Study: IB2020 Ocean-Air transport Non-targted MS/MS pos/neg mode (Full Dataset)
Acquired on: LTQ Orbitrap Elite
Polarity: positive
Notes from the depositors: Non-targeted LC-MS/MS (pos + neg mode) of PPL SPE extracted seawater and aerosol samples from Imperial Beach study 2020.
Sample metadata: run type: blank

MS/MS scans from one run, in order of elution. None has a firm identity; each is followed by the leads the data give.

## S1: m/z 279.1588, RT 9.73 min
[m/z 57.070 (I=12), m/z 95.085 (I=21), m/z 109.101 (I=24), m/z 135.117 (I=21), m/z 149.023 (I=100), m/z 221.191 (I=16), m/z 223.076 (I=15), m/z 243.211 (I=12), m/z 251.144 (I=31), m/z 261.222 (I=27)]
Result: Likely formula C16H22O4 ([M+H]+, ion C16H23O4+).
Peak formulas, by exact mass: 149.023: C8H5O3+; 135.117: C10H15+; 109.101: C8H13+; 95.085: C7H11+; 57.070: C4H9+
Possible structures for C16H22O4 [M+H]+ (probability): Dibutyl phthalate, CCCCOC(=O)c1ccccc1C(=O)OCCCC 29%; Diisobutyl phthalate, CC(C)COC(=O)c1ccccc1C(=O)OCC(C)C 6%; Octyl hydrogen phthalate, CCCCCCCCOC(=O)c1ccccc1C(=O)O 4%; none of these 61%

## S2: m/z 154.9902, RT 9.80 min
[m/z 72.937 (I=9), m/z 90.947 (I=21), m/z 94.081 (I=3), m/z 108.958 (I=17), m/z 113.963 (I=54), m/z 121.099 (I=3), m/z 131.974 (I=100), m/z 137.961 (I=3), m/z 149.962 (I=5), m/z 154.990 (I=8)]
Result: Likely inorganic or metal-containing ion.

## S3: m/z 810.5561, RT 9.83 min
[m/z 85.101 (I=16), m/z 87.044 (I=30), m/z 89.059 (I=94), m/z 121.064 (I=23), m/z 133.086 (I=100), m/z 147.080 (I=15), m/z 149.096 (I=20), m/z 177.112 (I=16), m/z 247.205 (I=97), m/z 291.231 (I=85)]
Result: [M+NH4]+ of C41H76O14; a weak lead is CCCCCCCCCc1ccc(OCCOCCOCCOCCOCCOCCOCCOCCOCCOCCOCCOCCOCCO)cc1 or something close to it.
Peak formulas, by exact mass: 291.231: C19H31O2+; 247.205: C17H27O+; 177.112: C8H17O4+; 149.096: C10H13O+; 147.080: C10H11O+; 133.086: C6H13O3+; 121.064: C8H9O+; 89.059: C4H9O2+; 87.044: C4H7O2+; 85.101: C6H13+
Possible structures for C41H76O14 [M+NH4]+ (probability): CCCCCCCCCc1ccc(OCCOCCOCCOCCOCCOCCOCCOCCOCCOCCOCCOCCOCCO)cc1 38%; CCC(C)CCC(CC)c1ccc(OCCOCCOCCOCCOCCOCCOCCOCCOCCOCCOCCOCCOCCO)cc1 6%; CCCCCCC(C)(C)c1ccc(OCCOCCOCCOCCOCCOCCOCCOCCOCCOCCOCCOCCOCCO)cc1 5%; CCCCCC(C)(CC)c1ccc(OCCOCCOCCOCCOCCOCCOCCOCCOCCOCCOCCOCCOCCO)cc1 4%; none of these 47%

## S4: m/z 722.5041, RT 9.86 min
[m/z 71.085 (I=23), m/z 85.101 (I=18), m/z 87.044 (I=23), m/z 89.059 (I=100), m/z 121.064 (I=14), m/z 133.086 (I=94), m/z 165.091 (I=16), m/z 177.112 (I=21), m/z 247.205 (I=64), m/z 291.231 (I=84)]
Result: [M+NH4]+ of C37H68O12; a weak lead is CCCCCCCCCc1ccc(OCCOCCOCCOCCOCCOCCOCCOCCOCCOCCOCCO)cc1 or something close to it.
Peak formulas, by exact mass: 291.231: C19H31O2+; 247.205: C17H27O+; 177.112: C8H17O4+; 165.091: C10H13O2+; 133.086: C6H13O3+; 121.064: C8H9O+; 89.059: C4H9O2+; 87.044: C4H7O2+; 85.101: C6H13+; 71.085: C5H11+
Possible structures for C37H68O12 [M+NH4]+ (probability): CCCCCCCCCc1ccc(OCCOCCOCCOCCOCCOCCOCCOCCOCCOCCOCCO)cc1 37%; CCCCCCC(C)(C)c1ccc(OCCOCCOCCOCCOCCOCCOCCOCCOCCOCCOCCO)cc1 11%; CCC(C)CCC(CC)c1ccc(OCCOCCOCCOCCOCCOCCOCCOCCOCCOCCOCCO)cc1 6%; none of these 46%

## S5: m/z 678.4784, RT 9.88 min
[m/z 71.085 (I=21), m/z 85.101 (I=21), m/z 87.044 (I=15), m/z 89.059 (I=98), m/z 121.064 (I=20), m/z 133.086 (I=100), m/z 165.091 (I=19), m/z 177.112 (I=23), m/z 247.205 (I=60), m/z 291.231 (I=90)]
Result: [M+NH4]+ of C35H64O11; a weak lead is CCCCCCCCCc1ccc(OCCOCCOCCOCCOCCOCCOCCOCCOCCOCCO)cc1 or something close to it.
Peak formulas, by exact mass: 291.231: C19H31O2+; 247.205: C17H27O+; 177.112: C8H17O4+; 165.091: C10H13O2+; 133.086: C6H13O3+; 121.064: C8H9O+; 89.059: C4H9O2+; 87.044: C4H7O2+; 85.101: C6H13+; 71.085: C5H11+
Possible structures for C35H64O11 [M+NH4]+ (probability): CCCCCCCCCc1ccc(OCCOCCOCCOCCOCCOCCOCCOCCOCCOCCO)cc1 17%; CCCCCCC(C)(C)c1ccc(OCCOCCOCCOCCOCCOCCOCCOCCOCCOCCO)cc1 14%; CC(C)CC(C)CC(C)c1ccc(OCCOCCOCCOCCOCCOCCOCCOCCOCCOCCO)cc1 6%; none of these 63%

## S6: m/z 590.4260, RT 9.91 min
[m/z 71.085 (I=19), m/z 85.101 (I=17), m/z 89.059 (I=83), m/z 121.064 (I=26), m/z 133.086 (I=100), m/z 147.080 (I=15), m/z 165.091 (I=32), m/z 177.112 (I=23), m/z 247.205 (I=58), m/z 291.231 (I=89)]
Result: [M+NH4]+ of C31H56O9; a weak lead is CCCCCCCCCc1ccc(OCCOCCOCCOCCOCCOCCOCCOCCO)cc1 or something close to it. Likely class: Phenol ethers.
Peak formulas, by exact mass: 291.231: C19H31O2+; 247.205: C17H27O+; 165.091: C10H13O2+; 147.080: C10H11O+; 121.064: C8H9O+; 85.101: C6H13+; 71.085: C5H11+
Possible structures for C31H56O9 [M+NH4]+ (probability): CCCCCCCCCc1ccc(OCCOCCOCCOCCOCCOCCOCCOCCO)cc1 30%; CCCCCCC(C)(C)c1ccc(OCCOCCOCCOCCOCCOCCOCCOCCO)cc1 20%; none of these 50%

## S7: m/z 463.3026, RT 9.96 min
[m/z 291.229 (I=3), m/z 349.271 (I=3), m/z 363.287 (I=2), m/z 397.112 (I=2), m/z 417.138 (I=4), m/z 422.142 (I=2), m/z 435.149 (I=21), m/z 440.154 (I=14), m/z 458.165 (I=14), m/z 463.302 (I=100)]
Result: The ion is C25H44NaO6+. This ion alone may not settle the call.

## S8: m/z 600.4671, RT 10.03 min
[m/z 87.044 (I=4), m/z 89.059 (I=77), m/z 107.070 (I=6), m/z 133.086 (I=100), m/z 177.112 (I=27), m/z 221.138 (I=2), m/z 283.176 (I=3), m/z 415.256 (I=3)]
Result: [M+NH4]+ of C30H62O10; probably Polidocanol, CCCCCCCCCCCCOCCOCCOCCOCCOCCOCCOCCOCCOCCO or a near isomer. Likely class: Organooxygen compounds.
Peak formulas, by exact mass: 177.112: C8H17O4+; 133.086: C6H13O3+; 107.070: C4H11O3+; 89.059: C4H9O2+; 87.044: C4H7O2+
Possible structures for C30H62O10 [M+NH4]+ (probability): Polidocanol, CCCCCCCCCCCCOCCOCCOCCOCCOCCOCCOCCOCCOCCO 86%; none of these 14%

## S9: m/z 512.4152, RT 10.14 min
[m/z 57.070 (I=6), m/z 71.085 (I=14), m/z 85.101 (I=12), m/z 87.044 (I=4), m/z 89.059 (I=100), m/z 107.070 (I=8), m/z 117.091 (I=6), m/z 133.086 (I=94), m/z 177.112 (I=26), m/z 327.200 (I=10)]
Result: [M+NH4]+ of C26H54O8; a weak lead is Dodecylheptaglycol, CCCCCCCCCCCCOCCOCCOCCOCCOCCOCCOCCO or something close to it. Likely class: Organooxygen compounds.
Peak formulas, by exact mass: 327.200: C14H31O8+; 177.112: C8H17O4+; 133.086: C6H13O3+; 117.091: C6H13O2+; 107.070: C4H11O3+; 89.059: C4H9O2+; 85.101: C6H13+; 71.085: C5H11+; 57.070: C4H9+
Possible structures for C26H54O8 [M+NH4]+ (probability): Dodecylheptaglycol, CCCCCCCCCCCCOCCOCCOCCOCCOCCOCCOCCO 69%; none of these 31%

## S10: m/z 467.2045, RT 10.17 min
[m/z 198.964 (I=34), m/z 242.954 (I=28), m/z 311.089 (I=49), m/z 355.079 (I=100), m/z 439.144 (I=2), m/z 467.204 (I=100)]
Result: Tentative formulas, best first: C19H35N2O9S+ (93% of fragment height). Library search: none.

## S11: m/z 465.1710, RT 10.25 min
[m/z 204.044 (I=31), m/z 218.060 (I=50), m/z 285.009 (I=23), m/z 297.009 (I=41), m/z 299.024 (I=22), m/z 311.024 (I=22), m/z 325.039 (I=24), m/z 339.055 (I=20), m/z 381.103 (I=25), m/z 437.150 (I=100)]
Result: No confident formula. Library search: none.

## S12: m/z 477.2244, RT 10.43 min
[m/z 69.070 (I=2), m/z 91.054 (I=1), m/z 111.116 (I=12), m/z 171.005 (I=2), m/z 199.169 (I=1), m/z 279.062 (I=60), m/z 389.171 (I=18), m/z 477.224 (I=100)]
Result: [M+Na]+ of C27H34O6; a weak lead is CC(C)C(=O)OCC(C)(C)C(OC(=O)c1ccccc1C(=O)OCc1ccccc1)C(C)C or something close to it. Likely class: Benzene and substituted derivatives.
Peak formulas, by exact mass: 477.224: precursor; 389.171: C23H26NaO4+ (loss of C4H8O2); 279.062: C15H12NaO4+; 111.116: C8H15+
Possible structures for C27H34O6 [M+Na]+ (probability): CC(C)C(=O)OCC(C)(C)C(OC(=O)c1ccccc1C(=O)OCc1ccccc1)C(C)C 55%; CCCC(=O)OCC(C)(C)C(OC(=O)c1ccccc1C(=O)OCc1ccccc1)C(C)C 8%; CC(C)C(=O)OC(C(C)C)C(C)(C)COC(=O)c1ccccc1C(=O)OCc1ccccc1 (in silico) 3%; none of these 34%

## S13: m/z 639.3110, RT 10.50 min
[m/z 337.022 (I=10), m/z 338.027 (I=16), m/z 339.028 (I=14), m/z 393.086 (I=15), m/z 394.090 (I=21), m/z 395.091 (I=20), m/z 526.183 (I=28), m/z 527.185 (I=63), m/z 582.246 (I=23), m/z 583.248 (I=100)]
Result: Best ion formula, uncertain: C33H51O8P2+. What was isolated is the M+2 isotope of that ion.

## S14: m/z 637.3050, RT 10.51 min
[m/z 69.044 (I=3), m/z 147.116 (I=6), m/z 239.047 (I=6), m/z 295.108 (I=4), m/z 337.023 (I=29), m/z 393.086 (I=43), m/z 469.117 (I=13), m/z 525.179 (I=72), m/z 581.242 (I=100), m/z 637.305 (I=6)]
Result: [M+H]+ of C33H50O8P2; best candidate, uncertain: CC(C)(C)c1ccc(OP2(=O)OCC3(CO2)COP(=O)(Oc2ccc(C(C)(C)C)cc2C(C)(C)C)OC3)c(C(C)(C)C)c1. A better scan would help confirm this.
Peak formulas, by exact mass: 637.305: precursor; 581.242: C29H43O8P2+ (loss of C4H8); 525.179: C25H35O8P2+; 469.117: C21H27O8P2+; 393.086: C15H23O8P2+; 337.023: C11H15O8P2+; 295.108: C15H20O4P+; 239.047: C11H12O4P+; 147.116: C11H15+
Possible structures for C33H50O8P2 [M+H]+ (probability): CC(C)(C)c1ccc(OP2(=O)OCC3(CO2)COP(=O)(Oc2ccc(C(C)(C)C)cc2C(C)(C)C)OC3)c(C(C)(C)C)c1 60%; none of these 40%

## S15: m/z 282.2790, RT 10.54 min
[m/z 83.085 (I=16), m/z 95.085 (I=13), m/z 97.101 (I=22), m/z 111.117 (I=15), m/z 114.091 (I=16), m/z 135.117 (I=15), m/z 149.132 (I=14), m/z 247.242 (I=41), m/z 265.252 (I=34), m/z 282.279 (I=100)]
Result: Tentatively the lipid FA 18:1 amide (C18H35NO, [M+H]+).
Peak formulas, by exact mass: 282.279: precursor; 265.252: C18H33O+ (loss of NH3); 247.242: C18H31+ (loss of H2O + NH3); 149.132: C11H17+; 135.117: C10H15+; 114.091: C6H12NO+; 111.117: C8H15+; 97.101: C7H13+; 95.085: C7H11+; 83.085: C6H11+
